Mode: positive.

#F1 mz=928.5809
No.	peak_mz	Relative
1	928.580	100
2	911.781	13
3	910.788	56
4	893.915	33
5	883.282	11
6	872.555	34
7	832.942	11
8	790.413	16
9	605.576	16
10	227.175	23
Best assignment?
Tentative composition C49H87NO13P+. A better scan would help confirm this. Elutes at 25.7 min.

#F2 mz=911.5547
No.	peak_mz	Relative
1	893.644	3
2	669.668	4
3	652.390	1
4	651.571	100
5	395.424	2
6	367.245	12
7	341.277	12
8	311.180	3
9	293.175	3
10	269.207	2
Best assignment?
Tentative composition C49H84O13P+. A better scan would help confirm this. Elutes at 25.7 min.

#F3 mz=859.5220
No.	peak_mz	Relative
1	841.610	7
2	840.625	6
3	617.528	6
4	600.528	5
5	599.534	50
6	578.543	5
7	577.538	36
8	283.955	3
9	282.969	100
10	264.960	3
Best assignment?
Tentative composition C43H81NaO13P+. A better scan would help confirm this. Elutes at 25.8 min.

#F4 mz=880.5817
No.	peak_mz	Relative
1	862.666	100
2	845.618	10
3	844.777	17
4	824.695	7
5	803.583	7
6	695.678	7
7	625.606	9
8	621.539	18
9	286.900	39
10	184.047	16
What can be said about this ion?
Tentative composition C45H87NO13P+. This ion alone may not settle the call. Much of the strong signal is not assigned to this ion. Elutes at 25.8 min.

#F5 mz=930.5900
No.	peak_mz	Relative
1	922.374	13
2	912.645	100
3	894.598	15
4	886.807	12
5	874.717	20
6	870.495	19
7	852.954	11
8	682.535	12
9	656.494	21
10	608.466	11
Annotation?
Tentative composition C49H87NO13P+. What was isolated is the M+2 isotope of that ion. Elutes at 25.8 min.

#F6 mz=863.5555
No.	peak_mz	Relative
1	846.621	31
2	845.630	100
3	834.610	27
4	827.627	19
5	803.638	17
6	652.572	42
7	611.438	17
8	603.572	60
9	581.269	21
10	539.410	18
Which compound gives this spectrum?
Tentative composition C45H84O13P+. A better scan would help confirm this. Elutes at 25.8 min.

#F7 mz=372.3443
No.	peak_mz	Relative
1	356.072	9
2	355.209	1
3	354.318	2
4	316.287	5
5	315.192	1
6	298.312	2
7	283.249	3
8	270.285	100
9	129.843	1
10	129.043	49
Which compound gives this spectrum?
Tentative composition C22H46NO3+. A better scan would help confirm this. Elutes at 25.9 min.

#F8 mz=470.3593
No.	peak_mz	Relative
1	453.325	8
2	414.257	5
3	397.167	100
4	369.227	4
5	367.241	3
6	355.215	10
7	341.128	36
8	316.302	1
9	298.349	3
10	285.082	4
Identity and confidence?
The ion is C30H48NO3+. A better scan would help confirm this. Much of the strong signal is not assigned to this ion. Elutes at 25.9 min.

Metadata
Species: Homo sapiens
MS platform: LTQ Orbitrap Velos
Preparation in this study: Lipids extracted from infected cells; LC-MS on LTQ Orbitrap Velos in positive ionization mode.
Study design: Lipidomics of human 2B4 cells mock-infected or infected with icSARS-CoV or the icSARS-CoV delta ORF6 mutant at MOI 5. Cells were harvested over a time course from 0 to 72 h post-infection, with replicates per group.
Run details: method: lipidomics, positive ionization, LTQ Orbitrap Velos; material: cells; strain: 2B4; dose: MOI 5; time: 24 h post-infection; treatment: mock infection
Data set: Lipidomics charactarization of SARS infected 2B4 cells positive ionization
Keywords: proteomics
